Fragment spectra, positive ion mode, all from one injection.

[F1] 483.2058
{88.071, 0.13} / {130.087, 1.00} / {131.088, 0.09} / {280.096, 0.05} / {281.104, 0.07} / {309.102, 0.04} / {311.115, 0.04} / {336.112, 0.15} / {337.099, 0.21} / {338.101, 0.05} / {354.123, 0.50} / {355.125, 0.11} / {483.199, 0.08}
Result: Tentatively 7-Hydroxystaurosporine, CNC1CC2OC(C)(C1OC)n1c3ccccc3c3c4c(c5c6ccccc6n2c5c31)C(=O)NC4O or a related isomer (C28H26N4O4, [M+H]+). Class: Indoles and derivatives. tR 10.4 min.
Structure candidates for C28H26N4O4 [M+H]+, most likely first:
  7-Hydroxystaurosporine, CNC1CC2OC(C)(C1OC)n1c3ccccc3c3c4c(c5c6ccccc6n2c5c31)C(=O)NC4O 19%
  5'-Hydroxy-staurosporine, CNC1C(O)C2OC(C)(C1OC)n1c3ccccc3c3c4c(c5c6ccccc6n2c5c31)C(=O)NC4 8%
  CNC1CC2OC(C)(C1CO)n1c3ccccc3c3c4c(c5c6ccccc6n2c5c31)C(=O)NC4O 3%
  CNC1CC2OC(C)(C1OC)n1c3ccc(O)cc3c3c4c(c5c6ccccc6n2c5c31)C(=O)NC4 3%
  none of these 67%
Fragment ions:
  130.087 = C6H12NO2+
  280.096 = C17H14NO3+
  336.112 = C22H14N3O+
  483.199 = precursor

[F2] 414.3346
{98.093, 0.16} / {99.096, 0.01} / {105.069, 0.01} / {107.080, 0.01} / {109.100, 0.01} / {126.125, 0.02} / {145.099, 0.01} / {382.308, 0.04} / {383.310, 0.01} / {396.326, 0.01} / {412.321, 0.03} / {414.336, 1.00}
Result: Likely formula C27H43NO2 ([M+H]+, ion C27H44NO2+). tR 10.4 min.

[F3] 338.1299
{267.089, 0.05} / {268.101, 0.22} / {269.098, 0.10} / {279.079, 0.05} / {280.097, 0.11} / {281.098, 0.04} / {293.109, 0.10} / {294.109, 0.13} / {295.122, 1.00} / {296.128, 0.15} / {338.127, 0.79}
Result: Tentative composition C19H17FN3O2+. tR 10.5 min.
Fragment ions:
  269.098 = C17H14FO2+ (loss of C2H3N3)
  279.079 = C18H12FO2+ (loss of CH5N3)
  293.109 = C18H14FN2O+ (loss of CH3NO)
  295.122 = C18H16FN2O+ (loss of HNCO)
  338.127 = precursor

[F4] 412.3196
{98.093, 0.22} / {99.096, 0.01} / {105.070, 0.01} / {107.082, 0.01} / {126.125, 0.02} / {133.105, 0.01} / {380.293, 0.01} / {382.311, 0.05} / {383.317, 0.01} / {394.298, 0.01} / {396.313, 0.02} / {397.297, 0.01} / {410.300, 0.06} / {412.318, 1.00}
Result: The ion is C27H42NO2+. tR 10.5 min.

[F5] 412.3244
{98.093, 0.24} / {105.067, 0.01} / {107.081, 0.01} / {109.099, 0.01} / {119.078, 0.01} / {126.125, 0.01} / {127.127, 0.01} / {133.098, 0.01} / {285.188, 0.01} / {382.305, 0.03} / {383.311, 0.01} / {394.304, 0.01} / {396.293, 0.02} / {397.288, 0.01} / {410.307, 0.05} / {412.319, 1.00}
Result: The ion is C27H42NO2+. A better scan would help confirm this. tR 10.6 min.

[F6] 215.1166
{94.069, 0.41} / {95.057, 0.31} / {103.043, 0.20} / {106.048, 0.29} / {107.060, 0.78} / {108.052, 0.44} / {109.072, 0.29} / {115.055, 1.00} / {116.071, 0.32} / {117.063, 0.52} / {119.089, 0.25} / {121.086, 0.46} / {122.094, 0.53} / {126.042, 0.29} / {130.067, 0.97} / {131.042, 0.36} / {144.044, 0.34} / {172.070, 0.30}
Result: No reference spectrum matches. No formula scored well. Low-mass fragments fit 116.071 C5H10NO2+. tR 10.7 min.

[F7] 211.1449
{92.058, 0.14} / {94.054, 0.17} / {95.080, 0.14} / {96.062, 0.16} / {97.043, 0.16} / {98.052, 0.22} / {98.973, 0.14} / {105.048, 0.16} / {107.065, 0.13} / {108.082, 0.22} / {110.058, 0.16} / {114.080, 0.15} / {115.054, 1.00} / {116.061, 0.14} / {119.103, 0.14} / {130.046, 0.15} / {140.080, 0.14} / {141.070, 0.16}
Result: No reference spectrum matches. Formula candidates: C11H19N2O2+ 0.15. Low-mass fragments fit 108.082 C7H10N+. tR 11.1 min.

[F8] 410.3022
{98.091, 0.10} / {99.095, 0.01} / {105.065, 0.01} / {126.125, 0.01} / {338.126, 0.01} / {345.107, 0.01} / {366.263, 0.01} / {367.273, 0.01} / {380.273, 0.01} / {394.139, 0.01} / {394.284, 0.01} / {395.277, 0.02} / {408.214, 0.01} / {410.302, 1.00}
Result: Likely formula C27H39NO2 ([M+H]+, ion C27H40NO2+). tR 11.3 min.

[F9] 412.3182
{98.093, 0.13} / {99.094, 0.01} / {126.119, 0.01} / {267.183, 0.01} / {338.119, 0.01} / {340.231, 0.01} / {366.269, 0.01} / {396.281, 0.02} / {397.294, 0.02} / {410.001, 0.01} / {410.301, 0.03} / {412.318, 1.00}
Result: The ion is C27H42NO2+. A better scan would help confirm this. tR 11.5 min.

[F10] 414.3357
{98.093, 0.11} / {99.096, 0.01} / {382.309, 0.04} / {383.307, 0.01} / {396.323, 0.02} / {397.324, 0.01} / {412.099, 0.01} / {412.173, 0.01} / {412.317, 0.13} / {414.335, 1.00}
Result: Likely formula C27H43NO2 ([M+H]+, ion C27H44NO2+). tR 11.6 min.

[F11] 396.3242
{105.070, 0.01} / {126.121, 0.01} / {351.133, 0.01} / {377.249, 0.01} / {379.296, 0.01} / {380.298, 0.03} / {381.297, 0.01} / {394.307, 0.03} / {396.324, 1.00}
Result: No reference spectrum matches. Formula candidates: C22H42N3O3+ 0.65. The first would be C22H41N3O3 as [M+H]+. Assuming C22H42N3O3+: fragment formulas: 379.296 C22H39N2O3+, 105.070 C8H9+. Losses from the precursor: NH3 to 379.296. tR 11.7 min.

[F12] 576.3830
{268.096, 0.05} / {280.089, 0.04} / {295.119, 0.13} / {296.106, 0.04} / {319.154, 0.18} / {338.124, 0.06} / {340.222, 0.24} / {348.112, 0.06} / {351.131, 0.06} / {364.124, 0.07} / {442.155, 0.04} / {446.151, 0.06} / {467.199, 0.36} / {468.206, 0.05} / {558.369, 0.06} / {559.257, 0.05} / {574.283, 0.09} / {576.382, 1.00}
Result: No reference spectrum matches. No formula scored well. Losses from the precursor: H2O to 558.369. tR 11.8 min.

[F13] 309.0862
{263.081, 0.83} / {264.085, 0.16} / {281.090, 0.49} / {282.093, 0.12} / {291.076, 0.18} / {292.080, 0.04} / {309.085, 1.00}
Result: Likely Flazin, O=C(O)c1cc2c([nH]c3ccccc32)c(-c2ccc(CO)o2)n1 (C17H12N2O4, [M+H]+). tR 11.9 min.
Structure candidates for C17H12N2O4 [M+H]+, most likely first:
  Flazin, O=C(O)c1cc2c([nH]c3ccccc32)c(-c2ccc(CO)o2)n1 74%
  none of these 26%
Fragment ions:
  263.081 = C16H11N2O2+ (loss of CH2O2)
  281.090 = C16H13N2O3+ (loss of CO)
  291.076 = C17H11N2O3+ (loss of H2O)
  309.085 = precursor

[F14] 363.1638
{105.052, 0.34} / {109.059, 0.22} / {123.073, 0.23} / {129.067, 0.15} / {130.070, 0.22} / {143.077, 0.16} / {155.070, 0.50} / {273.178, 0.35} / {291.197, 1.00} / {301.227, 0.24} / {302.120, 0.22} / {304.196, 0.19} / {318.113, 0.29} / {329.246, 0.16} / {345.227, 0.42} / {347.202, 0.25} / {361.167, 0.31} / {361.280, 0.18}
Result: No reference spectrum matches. No formula scored well. Low-mass fragments fit 105.052 C4H9O3+. tR 11.9 min.

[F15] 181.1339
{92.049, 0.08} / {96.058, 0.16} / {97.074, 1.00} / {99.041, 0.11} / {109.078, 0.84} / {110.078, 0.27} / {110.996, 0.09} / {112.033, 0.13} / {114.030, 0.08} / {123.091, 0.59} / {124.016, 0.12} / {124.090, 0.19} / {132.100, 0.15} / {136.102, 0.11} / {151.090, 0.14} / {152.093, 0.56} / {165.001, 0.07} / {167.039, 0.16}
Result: Likely formula C10H16N2O ([M+H]+, ion C10H17N2O+). tR 12.0 min.
Structure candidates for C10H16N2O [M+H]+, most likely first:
  5-sec-Butyl-3-methoxy-2-methylpyrazine, CCC(C)c1cnc(C)c(OC)n1 11%
  none of these 89%
Fragment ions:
  92.049 = C6H6N+ (loss of C4H11NO)
  97.074 = C5H9N2+ (loss of C5H8O)
  123.091 = C7H11N2+ (loss of C3H6O)

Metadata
Organism: Streptomyces fradiae
Acquired on: micrOTOF-Q II
Study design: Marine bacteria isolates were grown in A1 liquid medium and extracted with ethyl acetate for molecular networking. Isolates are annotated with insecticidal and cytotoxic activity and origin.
Run details: method: C18 reverse phase, ESI positive, micrOTOF-Q II; medium: A1 liquid medium; material: bacterial culture extract; extract: ethyl acetate; insecticidal activity class: A
Title: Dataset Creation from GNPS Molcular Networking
Tags: Marine, Bacteria
